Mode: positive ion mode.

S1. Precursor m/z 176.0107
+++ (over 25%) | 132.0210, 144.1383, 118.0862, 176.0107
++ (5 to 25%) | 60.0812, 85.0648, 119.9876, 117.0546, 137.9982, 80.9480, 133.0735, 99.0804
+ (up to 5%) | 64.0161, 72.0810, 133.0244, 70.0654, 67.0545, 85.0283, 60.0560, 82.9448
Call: Best ion formula, uncertain: C7H7KNO2+. Another ion of the same compound would help confirm this. Retention time: 17 s.

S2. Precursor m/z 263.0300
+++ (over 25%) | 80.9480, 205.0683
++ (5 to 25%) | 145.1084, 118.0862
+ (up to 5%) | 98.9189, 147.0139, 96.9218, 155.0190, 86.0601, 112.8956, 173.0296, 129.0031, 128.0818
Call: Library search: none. No confident formula. Retention time: 17 s.

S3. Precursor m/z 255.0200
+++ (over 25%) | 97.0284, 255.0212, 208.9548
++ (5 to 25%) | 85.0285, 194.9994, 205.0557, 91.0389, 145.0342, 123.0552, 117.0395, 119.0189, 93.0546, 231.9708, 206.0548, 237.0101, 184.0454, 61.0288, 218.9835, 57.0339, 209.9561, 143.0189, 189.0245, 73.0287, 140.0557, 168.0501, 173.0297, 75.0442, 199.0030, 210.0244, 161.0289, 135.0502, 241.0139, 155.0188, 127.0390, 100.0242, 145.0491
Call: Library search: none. No confident formula. Mass differences fit H2O to 237.0101, C2H4O2 to 194.9994. By mass alone: 123.0552 C6H7N2O+. Retention time: 19 s.

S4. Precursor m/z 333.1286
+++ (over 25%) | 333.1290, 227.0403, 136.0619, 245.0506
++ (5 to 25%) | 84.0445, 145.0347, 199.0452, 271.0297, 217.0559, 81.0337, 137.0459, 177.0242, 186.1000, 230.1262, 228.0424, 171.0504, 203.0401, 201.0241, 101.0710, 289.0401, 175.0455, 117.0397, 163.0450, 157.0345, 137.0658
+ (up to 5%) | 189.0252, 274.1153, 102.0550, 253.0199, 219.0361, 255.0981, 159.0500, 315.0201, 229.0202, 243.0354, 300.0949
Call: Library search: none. No confident formula. By mass alone: 102.0550 C4H8NO2+, 101.0710 C4H9N2O+, 84.0445 C4H6NO+, 81.0337 C5H5O+. Commonly read as 84.0445 (glutamate or glutamine fragment), though other structures fit. Retention time: 21 s.

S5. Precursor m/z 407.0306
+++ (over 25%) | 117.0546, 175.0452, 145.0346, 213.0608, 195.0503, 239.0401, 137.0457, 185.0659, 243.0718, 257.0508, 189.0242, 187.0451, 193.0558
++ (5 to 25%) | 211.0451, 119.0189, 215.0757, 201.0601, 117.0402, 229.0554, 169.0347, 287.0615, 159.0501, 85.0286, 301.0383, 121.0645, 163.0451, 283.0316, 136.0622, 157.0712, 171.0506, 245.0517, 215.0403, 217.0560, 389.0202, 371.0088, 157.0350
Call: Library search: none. No confident formula. Mass differences fit H2O to 389.0202, 2 H2O to 371.0088. By mass alone: 137.0457 C5H5N4O+, 117.0546 C5H9O3+, 85.0286 C4H5O2+. Retention time: 22 s.

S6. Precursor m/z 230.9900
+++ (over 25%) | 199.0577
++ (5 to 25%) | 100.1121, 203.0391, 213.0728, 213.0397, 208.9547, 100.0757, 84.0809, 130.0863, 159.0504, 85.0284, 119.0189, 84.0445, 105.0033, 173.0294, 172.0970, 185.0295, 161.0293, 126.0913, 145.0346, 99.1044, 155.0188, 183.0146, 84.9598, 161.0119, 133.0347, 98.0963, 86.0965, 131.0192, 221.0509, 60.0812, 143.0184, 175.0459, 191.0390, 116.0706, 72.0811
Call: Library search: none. No confident formula. Retention time: 23 s.

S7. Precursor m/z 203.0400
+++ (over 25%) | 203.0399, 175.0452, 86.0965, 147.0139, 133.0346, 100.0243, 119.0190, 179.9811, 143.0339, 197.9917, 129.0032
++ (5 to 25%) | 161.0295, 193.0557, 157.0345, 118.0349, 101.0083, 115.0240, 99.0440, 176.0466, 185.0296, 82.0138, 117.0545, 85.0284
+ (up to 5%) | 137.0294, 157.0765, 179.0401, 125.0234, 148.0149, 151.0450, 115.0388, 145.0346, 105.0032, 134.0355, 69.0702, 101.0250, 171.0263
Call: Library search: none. No confident formula. Mass differences fit CO to 175.0452, C2H2O to 161.0295, CH2O2 to 157.0345. Retention time: 23 s.

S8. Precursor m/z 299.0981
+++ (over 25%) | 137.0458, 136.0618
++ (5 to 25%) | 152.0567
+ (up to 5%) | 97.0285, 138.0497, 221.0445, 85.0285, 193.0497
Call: Best ion formula, uncertain: C11H15N4O6+. Estimated probability 0.61. Retention time: 26 s.
Peak formulas, by exact mass: 137.0458 C5H5N4O+

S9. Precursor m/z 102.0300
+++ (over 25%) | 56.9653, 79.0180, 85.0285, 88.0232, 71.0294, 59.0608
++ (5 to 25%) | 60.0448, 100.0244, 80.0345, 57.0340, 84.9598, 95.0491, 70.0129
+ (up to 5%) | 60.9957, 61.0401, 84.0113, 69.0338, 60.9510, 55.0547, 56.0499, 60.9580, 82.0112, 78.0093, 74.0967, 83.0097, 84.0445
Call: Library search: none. No confident formula. By mass alone: 85.0285 C4H5O2+, 57.0340 C3H5O+. Retention time: 29 s.

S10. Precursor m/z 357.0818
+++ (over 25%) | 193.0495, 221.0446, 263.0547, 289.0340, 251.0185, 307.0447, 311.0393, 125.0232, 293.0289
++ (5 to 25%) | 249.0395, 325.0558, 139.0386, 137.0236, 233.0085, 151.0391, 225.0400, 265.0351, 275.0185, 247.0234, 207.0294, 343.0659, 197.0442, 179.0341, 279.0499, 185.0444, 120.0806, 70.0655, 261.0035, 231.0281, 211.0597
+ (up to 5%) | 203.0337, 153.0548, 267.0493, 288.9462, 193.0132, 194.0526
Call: Ion C15H17O10+, likely [M+H]+ of C15H16O10; structure open. Estimated probability 0.78. Retention time: 30 s.
Peak formulas, by exact mass: 125.0232 C6H5O3+ | 137.0236 C7H5O3+ | 139.0386 C7H7O3+ | 151.0391 C8H7O3+ | 179.0341 C9H7O4+ | 185.0444 C8H9O5+ | 193.0495 C10H9O4+ | 197.0442 C9H9O5+ | 203.0337 C11H7O4+ | 207.0294 C10H7O5+ | 211.0597 C10H11O5+ | 221.0446 C11H9O5+ | 225.0400 C10H9O6+ | 231.0281 C12H7O5+ | 247.0234 C12H7O6+ | 249.0395 C12H9O6+ | 251.0185 C11H7O7+ | 263.0547 C13H11O6+ (C2H6O4 lost) | 265.0351 C12H9O7+ (C3H8O3 lost) | 275.0185 C13H7O7+ (C2H10O3 lost) | 279.0499 C13H11O7+ (C2H6O3 lost) | 289.0340 C14H9O7+ (CH8O3 lost) | 293.0289 C13H9O8+ (C2H8O2 lost) | 307.0447 C14H11O8+ (CH6O2 lost) | 311.0393 C13H11O9+ (C2H6O lost) | 325.0558 C14H13O9+ (CH4O lost) | 343.0659 C14H15O10+ (CH2 lost)
Structure candidates for C15H16O10 [M+H]+, most likely first: COC(=O)C1C(=O)C(C(=O)OC)C12C(C(=O)OC)C(=O)C2C(=O)OC, p=0.07 | pentamethyl cyclopenta-1,3-diene-1,2,3,4,5-pentacarboxylate, COC(=O)C1=C(C(=O)OC)C(C(=O)OC)C(C(=O)OC)=C1C(=O)OC, p=0.05 | none of these, p=0.88

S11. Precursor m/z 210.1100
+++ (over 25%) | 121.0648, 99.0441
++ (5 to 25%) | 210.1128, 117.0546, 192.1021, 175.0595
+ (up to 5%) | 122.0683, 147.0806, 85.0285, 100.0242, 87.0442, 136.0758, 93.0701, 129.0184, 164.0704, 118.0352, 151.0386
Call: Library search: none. Candidate ion formulas, none certain: C9H17NNaO3+ 0.10. By mass alone: 117.0546 C5H9O3+, 99.0441 C5H7O2+. Retention time: 32 s.

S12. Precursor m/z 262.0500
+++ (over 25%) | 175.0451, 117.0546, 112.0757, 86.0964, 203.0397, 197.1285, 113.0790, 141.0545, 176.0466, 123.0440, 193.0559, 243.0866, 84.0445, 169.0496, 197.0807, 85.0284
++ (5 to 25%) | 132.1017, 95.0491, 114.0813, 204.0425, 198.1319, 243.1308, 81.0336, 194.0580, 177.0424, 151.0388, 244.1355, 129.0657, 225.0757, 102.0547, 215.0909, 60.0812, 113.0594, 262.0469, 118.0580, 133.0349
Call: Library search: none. No confident formula. By mass alone: 129.0657 C5H9N2O2+, 123.0440 C7H7O2+, 117.0546 C5H9O3+, 112.0757 C6H10NO+, 102.0547 C4H8NO2+, 95.0491 C6H7O+, 85.0284 C4H5O2+, 84.0445 C4H6NO+, 81.0336 C5H5O+, 60.0812 C3H10N+. Commonly read as 85.0284 (the acylcarnitine marker), 84.0445 (glutamate or glutamine fragment), though other structures fit. Retention time: 32 s.

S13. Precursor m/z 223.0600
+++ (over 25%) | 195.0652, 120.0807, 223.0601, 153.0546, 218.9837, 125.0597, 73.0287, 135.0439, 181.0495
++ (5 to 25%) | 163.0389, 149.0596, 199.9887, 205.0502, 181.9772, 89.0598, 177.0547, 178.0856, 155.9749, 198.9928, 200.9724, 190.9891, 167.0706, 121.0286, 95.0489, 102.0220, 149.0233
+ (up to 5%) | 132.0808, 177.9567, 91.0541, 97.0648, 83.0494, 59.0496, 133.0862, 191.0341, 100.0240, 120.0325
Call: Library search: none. No confident formula. Mass differences fit CO to 195.0652, C2H2O to 181.0495, C2H4O2 to 163.0389, C2H2O3 to 149.0596. By mass alone: 153.0546 C8H9O3+, 125.0597 C7H9O2+, 73.0287 C3H5O2+. Retention time: 33 s.

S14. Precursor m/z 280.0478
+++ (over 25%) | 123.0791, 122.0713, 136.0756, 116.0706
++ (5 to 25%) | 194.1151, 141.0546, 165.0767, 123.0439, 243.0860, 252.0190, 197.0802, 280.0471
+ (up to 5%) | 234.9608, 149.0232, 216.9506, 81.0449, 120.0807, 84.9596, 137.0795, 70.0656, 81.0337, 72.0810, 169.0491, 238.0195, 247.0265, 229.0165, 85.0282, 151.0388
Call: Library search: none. Candidate ion formulas, none certain: C12H11ClN3O3+ 0.41. By mass alone: 141.0546 C7H9O3+, 122.0713 C6H8N3+, 116.0706 C5H10NO2+. Retention time: 33 s.

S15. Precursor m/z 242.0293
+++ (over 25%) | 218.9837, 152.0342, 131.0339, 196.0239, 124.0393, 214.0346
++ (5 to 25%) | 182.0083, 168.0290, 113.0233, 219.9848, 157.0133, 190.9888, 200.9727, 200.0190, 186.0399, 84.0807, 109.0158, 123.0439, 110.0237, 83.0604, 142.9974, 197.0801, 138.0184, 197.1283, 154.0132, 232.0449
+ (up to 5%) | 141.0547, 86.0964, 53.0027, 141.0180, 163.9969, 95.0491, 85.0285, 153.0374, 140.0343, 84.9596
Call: Ion C9H8NO7+, likely [M+H]+ of C9H7NO7; structure open. Estimated probability 0.82. Retention time: 33 s.
Peak formulas, by exact mass: 53.0027 C3HO+ | 110.0237 C5H4NO2+ | 113.0233 C5H5O3+ | 123.0439 C7H7O2+ | 124.0393 C6H6NO2+ | 138.0184 C6H4NO3+ | 142.9974 C5H3O5+ (C4H5NO2 lost) | 152.0342 C7H6NO3+ (C2H2O4 lost) | 154.0132 C6H4NO4+ (C3H4O3 lost) | 157.0133 C6H5O5+ (C3H3NO2 lost) | 168.0290 C7H6NO4+ (C2H2O3 lost) | 182.0083 C7H4NO5+ (C2H4O2 lost) | 186.0399 C7H8NO5+ (C2O2 lost) | 196.0239 C8H6NO5+ (CH2O2 lost) | 200.0190 C7H6NO6+ (C2H2O lost) | 214.0346 C8H8NO6+ (CO lost)

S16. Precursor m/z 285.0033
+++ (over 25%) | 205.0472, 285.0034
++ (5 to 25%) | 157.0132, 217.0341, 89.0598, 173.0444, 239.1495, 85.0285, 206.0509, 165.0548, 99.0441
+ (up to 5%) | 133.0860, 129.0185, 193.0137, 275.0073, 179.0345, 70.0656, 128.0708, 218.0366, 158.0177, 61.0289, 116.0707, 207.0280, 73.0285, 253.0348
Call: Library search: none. Candidate ion formulas, none certain: C9H10NaO7S+ 0.27. Mass differences fit SO3 to 205.0472. Retention time: 35 s.

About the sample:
Source given for the study: environmental samples
Acquired on: Q Exactive
Preparation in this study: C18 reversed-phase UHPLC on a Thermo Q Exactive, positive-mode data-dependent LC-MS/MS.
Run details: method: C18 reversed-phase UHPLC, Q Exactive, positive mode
Title: EMP 500 Metabolomics
